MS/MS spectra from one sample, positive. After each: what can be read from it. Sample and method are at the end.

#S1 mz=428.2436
m/z 74.0967:0.15|99.0441:0.07 (C5H7O2+)|106.1327:0.06|133.0648:1.00 (C9H9O+)|151.0753:0.16 (C9H11O2+)|192.9040:0.05|249.1127:0.55 (C14H17O4+ loss of C11H17NO)|250.1159:0.11|252.1295:0.07|275.7106:0.06|319.3045:0.06|324.3251:0.11|355.8989:0.07|368.4228:0.08
Call: Ion formula probably C25H34NO5+. Estimated probability 0.52. Retention 5.8 min.

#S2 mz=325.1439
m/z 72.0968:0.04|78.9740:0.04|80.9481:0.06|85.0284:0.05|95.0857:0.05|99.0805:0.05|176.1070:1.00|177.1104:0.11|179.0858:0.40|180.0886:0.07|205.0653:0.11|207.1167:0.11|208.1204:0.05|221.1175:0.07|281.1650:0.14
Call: Ion formula C20H21O4+; adduct and structure open. This scan alone may not settle the call. Retention 5.3 min.

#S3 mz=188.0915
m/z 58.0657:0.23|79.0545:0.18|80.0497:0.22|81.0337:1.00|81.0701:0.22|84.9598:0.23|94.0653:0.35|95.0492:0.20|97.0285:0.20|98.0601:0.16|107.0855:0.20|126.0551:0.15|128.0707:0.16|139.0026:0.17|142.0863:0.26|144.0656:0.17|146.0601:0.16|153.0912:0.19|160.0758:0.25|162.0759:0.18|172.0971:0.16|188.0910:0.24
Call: Formula candidates: C8H14NO4+ (72% of fragment height). The first would be C8H13NO4 as [M+H]+. Assuming C8H14NO4+: fragment formulas: 162.0759 C6H12NO4+, 144.0656 C6H10NO3+, 142.0863 C7H12NO2+, 128.0707 C6H10NO2+, 126.0551 C6H8NO2+, 98.0601 C5H8NO+, 97.0285 C5H5O2+, 95.0492 C6H7O+, 94.0653 C6H8N+, 81.0701 C6H9+, 81.0337 C5H5O+, 80.0497 C5H6N+, 79.0545 C6H7+, 58.0657 C3H8N+. Mass differences fit CH2O2 to 142.0863, C2H4O2 to 128.0707, C3H9NO2 to 97.0285. Retention 0.4 min.

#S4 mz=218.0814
m/z 70.0655:0.26 (C4H8N+ loss of C8H4O3)|80.0498:0.24 (C5H6N+ loss of C7H6O3)|81.0337:0.39 (C5H5O+ loss of C7H7NO2)|81.0700:0.24 (C6H9+ loss of C6H3NO3)|82.9451:0.35|88.0758:0.52|94.0651:0.26 (C6H8N+ loss of C6H4O3)|95.0492:0.37 (C6H7O+ loss of C6H5NO2)|95.0855:0.21|102.0914:0.26|106.0863:0.47|108.0444:0.22 (C6H6NO+ loss of C6H6O2)|111.0441:0.49 (C6H7O2+ loss of C6H5NO)|155.0703:0.42|172.0758:0.36 (C11H10NO+ loss of CH2O2)|173.0809:0.49|175.0868:0.30|176.0709:0.43 (C10H10NO2+ loss of C2H2O)|190.0861:0.46 (C11H12NO2+ loss of CO)|200.0704:0.35 (C12H10NO2+ loss of H2O)|200.2010:0.48|218.0813:1.00 (precursor)
Call: Ion formula probably C12H12NO3+. Estimated probability 0.83. Retention 2.8 min.

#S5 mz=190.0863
m/z 71.0497:0.19 (C4H7O+ loss of C7H5NO)|81.0337:0.52 (C5H5O+ loss of C6H7NO)|84.0447:0.20 (C4H6NO+ loss of C7H6O)|85.0286:0.37 (C4H5O2+ loss of C7H7N)|94.0653:0.35 (C6H8N+ loss of C5H4O2)|96.0444:0.63 (C5H6NO+ loss of C6H6O)|97.0285:0.42 (C5H5O2+ loss of C6H7N)|108.0446:0.76 (C6H6NO+ loss of C5H6O)|109.0283:0.21 (C6H5O2+ loss of C5H7N)|109.1014:0.45|116.0709:0.20|122.0603:0.36 (C7H8NO+ loss of C4H4O)|124.0393:0.24 (C6H6NO2+ loss of C5H6)|126.0548:0.23 (C6H8NO2+ loss of C5H4)|134.0812:0.26|140.0343:0.20|148.0506:0.19|149.0712:0.21|155.1070:0.25|162.0764:0.45|162.0914:0.26 (C10H12NO+ loss of CO)|190.0864:1.00 (precursor)
Call: Ion formula probably C11H12NO2+. Estimated probability 0.55. Retention 1.1 min.

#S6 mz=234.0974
m/z 73.0287:1.00 (C3H5O2+ loss of C6H11NO4)|74.0321:0.03|81.0339:0.02|116.0708:0.04 (C5H10NO2+ loss of C4H6O4)|188.0917:0.31 (C8H14NO4+ loss of CH2O2)|189.0952:0.03|215.0818:0.06|217.0977:0.06|217.1078:0.02|234.0971:0.12 (precursor)
Call: Ion C9H16NO6+, likely [M+H]+ of C9H15NO6; structure open. This scan alone may not settle the call. Estimated probability 0.81. Retention 6.6 min.
Candidates for C9H15NO6 [M+H]+, with the chance of each: 2-[bis(2-formyloxyethyl)amino]ethyl formate, O=COCCN(CCOC=O)CCOC=O 0.41; 3-[bis(2-formyloxyethyl)amino]propanoic acid, O=COCCN(CCOC=O)CCC(=O)O 0.04; not listed 0.55

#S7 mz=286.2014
m/z 50.9614:0.05|60.0813:0.08 (C3H10N+)|64.0101:0.06|67.0240:0.06|74.0968:0.12 (C4H12N+)|80.0436:0.06|81.8708:0.07|85.0286:1.00 (C4H5O2+)|97.0650:0.07 (C6H9O+ loss of C9H19NO3)|106.0653:0.41 (C7H8N+ loss of C8H20O4)|111.1169:0.12 (C8H15+ loss of C7H13NO4)|221.7988:0.07|223.0359:0.07|251.1998:0.08|263.1632:0.07|275.7905:0.07|286.2018:0.58 (precursor)
Call: Ion formula probably C15H28NO4+. Estimated probability 0.81. Retention 2.9 min.

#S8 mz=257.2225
m/z 50.0460:0.06|81.0337:0.07 (C5H5O+ loss of C9H24N2O)|95.0856:0.13 (C7H11+ loss of C7H18N2O2)|104.1069:0.12 (C5H14NO+ loss of C9H15NO)|106.0652:0.23 (C7H8N+ loss of C7H21NO2)|107.0855:0.09 (C8H11+ loss of C6H18N2O2)|120.9871:0.10|121.1007:0.10 (C9H13+ loss of C5H16N2O2)|135.1167:0.09 (C10H15+ loss of C4H14N2O2)|137.0044:0.08|154.9693:0.10|167.1619:0.07|167.9483:0.08|187.1481:0.14|194.1908:0.17 (C13H24N+ loss of CH5NO2)|212.2006:0.09 (C13H26NO+ loss of CH3NO)|231.2433:0.08|240.1959:1.00 (C14H26NO2+ loss of NH3)|241.1992:0.12
Call: Ion formula probably C14H29N2O2+. Estimated probability 0.83. Retention 3.5 min.

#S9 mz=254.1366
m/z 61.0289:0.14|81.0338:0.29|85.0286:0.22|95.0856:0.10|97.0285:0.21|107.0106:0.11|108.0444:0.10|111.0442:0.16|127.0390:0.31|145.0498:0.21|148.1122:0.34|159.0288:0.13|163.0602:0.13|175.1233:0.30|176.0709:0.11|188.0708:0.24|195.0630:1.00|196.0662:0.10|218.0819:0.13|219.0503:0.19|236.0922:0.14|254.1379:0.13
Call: Mass differences fit C3H9N to 195.0630. By mass alone: 163.0602 C6H11O5+, 145.0498 C6H9O4+, 95.0856 C7H11+, 85.0286 C4H5O2+, 61.0289 C2H5O2+. Retention 0.6 min.

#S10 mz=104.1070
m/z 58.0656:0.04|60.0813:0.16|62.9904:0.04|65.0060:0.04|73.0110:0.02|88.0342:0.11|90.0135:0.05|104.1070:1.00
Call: Likely Choline, C[N+](C)(C)CCO (C5H14NO, [M]+). Retention 0.4 min.

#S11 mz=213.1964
m/z 70.0655:0.31 (C4H8N+ loss of C8H17NO)|72.0811:0.56 (C4H10N+ loss of C8H15NO)|73.0400:0.43 (C2H5N2O+ loss of C10H20)|80.0498:0.83 (C5H6N+ loss of C7H19NO)|81.0701:0.43 (C6H9+ loss of C6H16N2O)|88.0758:0.62 (C4H10NO+ loss of C8H15N)|95.0856:0.38 (C7H11+ loss of C5H14N2O)|96.0808:0.43 (C6H10N+ loss of C6H15NO)|97.1012:0.26 (C7H13+ loss of C5H12N2O)|98.0964:0.37 (C6H12N+ loss of C6H13NO)|100.1122:1.00 (C6H14N+ loss of C6H11NO)|112.0996:0.22|126.1278:0.28 (C8H16N+ loss of C4H9NO)|141.1385:0.49 (C8H17N2+ loss of C4H8O)|149.0712:0.21|167.1544:0.52 (C10H19N2+ loss of C2H6O)|169.1699:0.33 (C10H21N2+ loss of C2H4O)|170.1904:0.37 (C11H24N+ loss of HNCO)|185.0708:0.22|187.0866:0.22|195.1380:0.22|213.1965:0.47 (precursor)
Call: Ion formula probably C12H25N2O+. Estimated probability 0.61. Retention 3.8 min.
Candidates for C12H24N2O [M+H]+, with the chance of each: C=CCCCCCCCCCNC(N)=O (in silico) 0.12; not listed 0.88

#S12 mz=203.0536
m/z 60.0813:0.14|80.0499:0.08 (C5H6N+ loss of C2H2N3NaO2)|81.0337:0.14 (C5H5O+ loss of C2H3N4NaO)|84.0446:0.19 (C4H6NO+ loss of C3H2N3NaO)|85.0286:1.00 (C4H5O2+ loss of C3H3N4Na)|95.0492:0.14|97.0284:0.09 (C5H5O2+ loss of C2H3N4Na)|108.0447:0.10 (C6H6NO+ loss of CH2N3NaO)|109.0649:0.10|123.0805:0.14|126.0551:0.21 (C6H8NO2+ loss of CN3Na)|129.1386:0.08|138.0550:0.17|144.0658:0.07|145.0496:0.18|168.0661:0.08|169.0861:0.12|175.0865:0.11|176.0705:0.12|185.0711:0.07|186.1027:0.08|203.0528:0.12 (precursor)
Call: Tentatively Theobromine, Cn1cnc2c1c(=O)[nH]c(=O)n2C (C7H8N4O2, [M+Na]+). Another ion of the same compound would help confirm this. Estimated probability 0.56. Retention 0.6 min.

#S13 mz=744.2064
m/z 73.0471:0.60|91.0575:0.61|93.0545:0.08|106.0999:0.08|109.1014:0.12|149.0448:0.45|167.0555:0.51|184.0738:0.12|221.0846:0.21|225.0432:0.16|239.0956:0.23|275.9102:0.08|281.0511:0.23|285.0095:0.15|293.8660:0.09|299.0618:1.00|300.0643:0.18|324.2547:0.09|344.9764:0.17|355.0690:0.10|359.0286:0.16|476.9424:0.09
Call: By mass alone: 149.0448 C5H9O5+, 109.1014 C8H13+, 93.0545 C3H9O3+. Retention 7.1 min.

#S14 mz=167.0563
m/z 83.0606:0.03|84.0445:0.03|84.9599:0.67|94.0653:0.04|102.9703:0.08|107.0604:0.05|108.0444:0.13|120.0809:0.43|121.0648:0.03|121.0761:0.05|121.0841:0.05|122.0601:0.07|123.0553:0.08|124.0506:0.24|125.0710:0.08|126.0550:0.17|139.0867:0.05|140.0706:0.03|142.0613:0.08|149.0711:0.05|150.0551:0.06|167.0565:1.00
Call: Ion formula C6H7N4O2+; adduct and structure open. This scan alone may not settle the call. Retention 0.4 min.

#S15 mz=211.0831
m/z 80.9480:0.05|81.0337:0.05 (C5H5O+ loss of C3H6N4O2)|83.0242:0.04|111.0189:0.09 (C4H3N2O2+ loss of C4H8N2O)|111.0442:0.09 (C6H7O2+ loss of C2H4N4O)|124.0505:0.07 (C5H6N3O+ loss of C3H5NO2)|127.0388:0.04 (C6H7O3+ loss of C2H4N4)|137.0587:0.04|138.0663:0.07 (C6H8N3O+ loss of C2H3NO2)|148.0758:0.08|149.0709:0.05|151.0616:0.04 (C6H7N4O+ loss of C2H4O2)|152.0707:0.05|155.0691:0.08|165.1021:0.04|166.0866:0.06|179.0564:0.08 (C7H7N4O2+ loss of CH4O)|180.0642:1.00 (C7H8N4O2+•)|181.0721:0.12 (C7H9N4O2+ loss of CH2O)|185.0713:0.07|194.0814:0.12|211.0826:0.40 (precursor)
Call: Ion C8H11N4O3+, likely [M+H]+ of C8H10N4O3; structure open. Estimated probability 0.79. Retention 1.0 min.

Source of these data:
Source: Homo sapiens
MS platform: Q Exactive
Study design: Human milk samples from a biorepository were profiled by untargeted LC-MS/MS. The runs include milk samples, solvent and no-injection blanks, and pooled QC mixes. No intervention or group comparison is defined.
Sample metadata: material: human milk
Tags: Human milk, Breastmilk
Accession: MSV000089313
